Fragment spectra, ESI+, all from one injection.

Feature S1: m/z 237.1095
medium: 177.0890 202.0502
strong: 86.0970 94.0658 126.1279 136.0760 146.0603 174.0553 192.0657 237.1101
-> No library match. No confident formula. Precursor loses C2H4O2 to 177.0890.

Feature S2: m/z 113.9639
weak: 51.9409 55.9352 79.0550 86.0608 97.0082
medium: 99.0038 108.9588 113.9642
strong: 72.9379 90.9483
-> Reads as iron adduct ion (FeC2H4NO+).

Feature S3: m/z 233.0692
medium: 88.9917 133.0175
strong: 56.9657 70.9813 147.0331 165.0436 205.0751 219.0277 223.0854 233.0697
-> Reads as calcium adduct ion (CaC8H17O5+).

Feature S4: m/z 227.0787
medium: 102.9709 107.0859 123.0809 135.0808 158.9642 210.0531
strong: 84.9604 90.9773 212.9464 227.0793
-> The ion is C11H12N2NaO2+. Another ion of the same compound would help confirm this. Some main peaks are unassigned, so the spectrum may be mixed.

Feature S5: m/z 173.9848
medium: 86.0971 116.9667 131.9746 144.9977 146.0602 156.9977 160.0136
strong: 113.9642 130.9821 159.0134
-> Reads as inorganic or metal-containing ion.

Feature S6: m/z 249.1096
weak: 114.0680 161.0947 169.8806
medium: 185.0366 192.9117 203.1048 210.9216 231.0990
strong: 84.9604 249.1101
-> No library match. No confident formula. Precursor loses H2O to 231.0990, CH2O2 to 203.1048.

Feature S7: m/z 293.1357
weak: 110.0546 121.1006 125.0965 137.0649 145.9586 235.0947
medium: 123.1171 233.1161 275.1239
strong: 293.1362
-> Ion formula probably C14H22NaO5+.
Fragment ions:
- 121.1006 C9H13+
- 123.1171 C9H15+
- 125.0965 C8H13O+
- 233.1161 C12H18NaO3+ (C2H4O2 lost)
- 235.0947 C11H16NaO4+ (C3H6O lost)
- 293.1362 C14H22NaO5+ (precursor)

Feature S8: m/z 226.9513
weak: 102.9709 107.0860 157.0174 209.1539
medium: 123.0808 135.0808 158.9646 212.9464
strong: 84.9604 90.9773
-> Reads as inorganic or metal-containing ion.

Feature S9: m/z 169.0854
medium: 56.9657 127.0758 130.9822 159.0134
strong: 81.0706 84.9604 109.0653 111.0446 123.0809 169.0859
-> C9H13O3+; most likely C9H12O3 as [M+H]+. No structure assigned.
Chance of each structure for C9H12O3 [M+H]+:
- 0.18 3-methyl-2-(3-oxobutyl)-2H-furan-5-one, CC(=O)CCC1OC(=O)C=C1C
- 0.14 3,5-dimethyl-5-(2-oxopropyl)furan-2-one, CC(=O)CC1(C)C=C(C)C(=O)O1
- 0.07 CC(=O)CCC1=C(C)COC1=O (in silico)
- 0.03 CC(=O)CC1OC(=O)C(C)=C1C (in silico)
- 0.58 something else
Fragment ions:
- 81.0706 C6H9+ (C3H4O3 lost)
- 109.0653 C7H9O+ (C2H4O2 lost)
- 111.0446 C6H7O2+ (C3H6O lost)
- 123.0809 C8H11O+ (CH2O2 lost)
- 127.0758 C7H11O2+ (C2H2O lost)
- 169.0859 C9H13O3+ (precursor)

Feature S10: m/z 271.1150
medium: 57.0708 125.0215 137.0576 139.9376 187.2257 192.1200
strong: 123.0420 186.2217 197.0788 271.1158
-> Ion formula probably C11H20NaO6+.
Fragment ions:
- 57.0708 C4H9+
- 123.0420 C5H8NaO2+
- 125.0215 C4H6NaO3+
- 137.0576 C6H10NaO2+
- 197.0788 C8H14NaO4+ (C3H6O2 lost)
- 271.1158 C11H20NaO6+ (precursor)

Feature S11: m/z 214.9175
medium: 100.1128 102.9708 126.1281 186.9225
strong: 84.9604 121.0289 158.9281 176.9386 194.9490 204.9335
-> Reads as inorganic or metal-containing ion.

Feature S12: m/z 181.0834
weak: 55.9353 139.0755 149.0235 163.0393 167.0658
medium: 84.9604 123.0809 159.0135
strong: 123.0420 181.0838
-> Ion formula probably C8H14NaO3+.
Chance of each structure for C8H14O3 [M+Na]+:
- 0.27 1-hydroxypropyl 2-methylbut-2-enoate, CC=C(C)C(=O)OC(O)CC
- 0.09 4-hydroxy-4-methylheptane-2,6-dione, CC(=O)CC(C)(O)CC(C)=O
- 0.07 1-hydroxypropyl 3-methylbut-2-enoate, CCC(O)OC(=O)C=C(C)C
- 0.06 6-hydroxy-6-methylheptane-2,4-dione, CC(=O)CC(=O)CC(C)(C)O
- 0.51 something else
Fragment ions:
- 123.0420 C5H8NaO2+ (C3H6O lost)
- 123.0809 C8H11O+ (H3NaO2 lost)
- 181.0838 C8H14NaO3+ (precursor)

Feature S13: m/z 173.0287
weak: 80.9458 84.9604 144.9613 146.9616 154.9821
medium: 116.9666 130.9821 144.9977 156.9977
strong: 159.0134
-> Reads as magnesium adduct ion (MgC4H6N4ONa+).

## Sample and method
MS platform: Q Exactive
Study design: A plate of chemical standards run on a Q Exactive to build reference MS/MS spectra for the GNPS library using the MSMS-Chooser workflow. Each well holds a different standard, so there is no experimental comparison.
Preparation in this study: Chemical standards in a 96-well plate, analysed by LC-MS/MS on a Q Exactive, positive mode (p).
Run type: standard
Method: Q Exactive, positive mode, LC-MS/MS
Study: MSMS-Chooser - GNPS00006
